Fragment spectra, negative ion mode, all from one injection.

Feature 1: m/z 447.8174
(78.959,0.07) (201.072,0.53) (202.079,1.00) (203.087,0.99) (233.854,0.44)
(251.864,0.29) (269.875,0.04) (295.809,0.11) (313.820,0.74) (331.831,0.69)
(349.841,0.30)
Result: Likely inorganic or metal-containing ion. Confidence 0.80. Retention time: 341 s. Energy setting: 40.

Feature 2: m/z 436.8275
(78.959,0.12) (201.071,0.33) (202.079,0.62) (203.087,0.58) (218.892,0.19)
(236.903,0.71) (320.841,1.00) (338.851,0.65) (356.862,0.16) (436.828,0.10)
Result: Mass differences fit HPO3 to 356.862, H3PO4 to 338.851. Formula: undetermined. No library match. Retention time: 341 s. Energy setting: 40.

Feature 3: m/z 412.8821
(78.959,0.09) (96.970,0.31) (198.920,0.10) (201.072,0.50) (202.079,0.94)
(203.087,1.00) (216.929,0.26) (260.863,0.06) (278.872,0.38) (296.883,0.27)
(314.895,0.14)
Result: Likely inorganic or metal-containing ion. Confidence 0.80. Retention time: 342 s. Energy setting: 40.

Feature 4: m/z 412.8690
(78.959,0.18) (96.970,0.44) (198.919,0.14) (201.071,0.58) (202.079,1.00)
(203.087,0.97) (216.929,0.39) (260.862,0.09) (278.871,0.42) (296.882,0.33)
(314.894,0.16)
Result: Likely inorganic or metal-containing ion. Confidence 0.80. The spectrum may be mixed. Retention time: 344 s. Energy setting: 40.

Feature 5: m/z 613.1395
(78.959,0.96) [O3P- metaphosphate] (96.970,0.49) [H2O4P- dihydrogen phosphate] (138.981,0.05) (201.071,0.29) (202.079,0.44)
(203.087,0.50) (322.045,1.00) [C9H13N3O8P- (piece *OP(=O)(O)OCC1OC(n2ccc(N)nc2=O)C(O)C1O)]
Result: [M-H]- of C20H31N4O16P, probably CMP-N-acetyl-beta-neuraminate, CC(=O)NC1C(O)CC(OP(=O)(O)OCC2OC(n3ccc(N)nc3=O)C(O)C2O)(C(=O)O)OC1C(O)C(O)CO. Confidence 0.73. Retention time: 344 s. Energy setting: 40.
Chance of each structure for C20H31N4O16P [M-H]-: CMP-N-acetyl-beta-neuraminate, CC(=O)NC1C(O)CC(OP(=O)(O)OCC2OC(n3ccc(N)nc3=O)C(O)C2O)(C(=O)O)OC1C(O)C(O)CO (73%); other (27%)

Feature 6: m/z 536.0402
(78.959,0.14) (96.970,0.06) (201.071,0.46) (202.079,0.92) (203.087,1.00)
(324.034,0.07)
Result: C14H21N2O16P2-; most likely C14H22N2O16P2 as [M-H]-. No structure assigned. Class: Pyrimidine nucleotides. The selected precursor is its M+1 isotope peak. Confidence 0.92. Retention time: 345 s. Energy setting: 40.

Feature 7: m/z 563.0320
(78.959,1.00) [O3P-] (96.970,0.54) [H2O4P-] (111.020,0.12) [C4H3N2O2-] (158.925,0.34) (176.937,0.04)
(201.071,0.19) (202.079,0.35) (203.087,0.42) (211.001,0.04) [C5H8O7P-] (220.986,0.04) [C6H6O7P-]
(238.996,0.14) [C6H8O8P-] (241.012,0.11) [C6H10O8P-] (272.957,0.07) [C5H7O9P2-] (323.029,0.54) [C9H12N2O9P-] (384.983,0.09)
(402.996,0.14) [C9H13N2O12P2-] (563.031,0.19) [C15H21N2O17P2- (precursor)]
Result: Tentatively O=C1C(O)C(CO)OC(OP(=O)(O)OP(=O)(O)OCC2OC(n3ccc(=O)[nH]c3=O)C(O)C2O)C1O (C15H22N2O17P2, [M-H]-). Confidence 0.64. Retention time: 347 s. Energy setting: 40.
Chance of each structure for C15H22N2O17P2 [M-H]-: O=C1C(O)C(CO)OC(OP(=O)(O)OP(=O)(O)OCC2OC(n3ccc(=O)[nH]c3=O)C(O)C2O)C1O (64%); other (36%)

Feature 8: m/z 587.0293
(78.959,1.00) [O3P-] (96.970,0.29) [H2O4P-] (138.981,0.05) [C2H4O5P-] (180.908,0.09) (198.919,0.13)
(201.071,0.43) (202.079,0.93) (203.087,0.91) (211.002,0.08) (240.929,0.16) [C2H4NaO8P2-]
(241.012,0.13) (312.952,0.11) (323.028,0.23) (360.974,0.08) (424.978,0.16) [C9H12N2NaO12P2-]
(466.990,0.07) [C13H13N2O13P2-] (544.028,0.08) (587.031,0.55) [C15H22N2NaO17P2- (precursor)]
Result: Tentatively Uridine diphosphate glucose, O=c1nc(O)ccn1C1OC(COP(=O)(O)OP(=O)(O)OC2OC(CO)C(O)C(O)C2O)C(O)C1O or a related isomer (C15H24N2O17P2, [M+Na-2H]-). Class: Pyrimidine nucleotides. This ion alone may not settle the call. Confidence 0.67. Retention time: 347 s. Energy setting: 40.

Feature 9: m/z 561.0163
(78.959,0.63) [O3P-] (96.970,0.25) [H2O4P-] (111.020,0.05) [C4H3N2O2-] (158.925,0.28) (176.936,0.05)
(201.072,0.49) (202.079,1.00) (203.087,0.90) (218.971,0.08) [C6H4O7P-] (236.981,0.05) [C6H6O8P-]
(238.997,0.06) [C6H8O8P-] (323.030,0.09) (336.974,0.04) [C6H11O12P2-] (384.987,0.06) (402.994,0.13) [C9H13N2O12P2-]
(561.023,0.06) [C15H19N2O17P2- (precursor)]
Result: C15H19N2O17P2-; most likely C15H20N2O17P2 as [M-H]-. No structure assigned. Class: Pyrimidine nucleotides. Confidence 0.83. Retention time: 347 s. Energy setting: 40.
Chance of each structure for C15H20N2O17P2 [M-H]-: O=C(O)C1=CC(O)C(O)C(OP(=O)(O)OP(=O)(O)OCC2OC(n3ccc(=O)[nH]c3=O)C(O)C2O)O1 (46%); other (54%)

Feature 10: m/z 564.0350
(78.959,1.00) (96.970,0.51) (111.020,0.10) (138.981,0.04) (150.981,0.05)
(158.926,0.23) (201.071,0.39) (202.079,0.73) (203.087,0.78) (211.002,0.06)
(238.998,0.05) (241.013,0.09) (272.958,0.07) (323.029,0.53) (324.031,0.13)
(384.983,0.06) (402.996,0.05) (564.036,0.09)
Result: Tentatively O=C1C(O)C(CO)OC(OP(=O)(O)OP(=O)(O)OCC2OC(n3ccc(=O)[nH]c3=O)C(O)C2O)C1O (C15H22N2O17P2, [M-H]-). The selected precursor is its M+1 isotope peak. Confidence 0.58. Retention time: 348 s. Energy setting: 40.

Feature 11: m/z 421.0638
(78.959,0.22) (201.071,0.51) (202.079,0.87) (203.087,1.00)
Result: Ion formula probably C8H19N6O10P2-. This ion alone may not settle the call. Retention time: 350 s. Energy setting: 40.

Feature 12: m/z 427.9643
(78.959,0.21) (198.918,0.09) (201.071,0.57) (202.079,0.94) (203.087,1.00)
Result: Formula: undetermined. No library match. Retention time: 350 s. Energy setting: 40.

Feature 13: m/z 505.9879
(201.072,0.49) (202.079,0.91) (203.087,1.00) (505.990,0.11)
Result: Likely copper adduct ion: CuC13H18N3O12Cl-. Confidence 0.57. Retention time: 351 s. Energy setting: 10.

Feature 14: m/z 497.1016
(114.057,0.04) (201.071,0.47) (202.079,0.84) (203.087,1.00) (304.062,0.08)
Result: Ranked ion formulas (unconfirmed): C24H21N2O8S- 0.22; C16H25N4O10S2- 0.15. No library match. Retention time: 351 s. Energy setting: 40.

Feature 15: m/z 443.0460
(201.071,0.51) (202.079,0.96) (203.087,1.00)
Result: Likely copper adduct ion: CuC12H23NO11Na-. Confidence 0.53. Retention time: 351 s. Energy setting: 40.

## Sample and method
Acquired on: Thermo Orbitrap Exploris 120
Sample metadata: run type: pooled QC; chromatography: HILIC; Atlantis Premier BEH Z-HILIC Column (2.1 × 100 mm, 1.7 μm); material: Colon
Title: Metabolic Flux Analysis of Glycolysis and the Pentose Phosphate Pathway Using U-¹³C-Glucose Stable Isotope Tracing in WT type and TIGAR-knockout HIEC-6 cells
Repository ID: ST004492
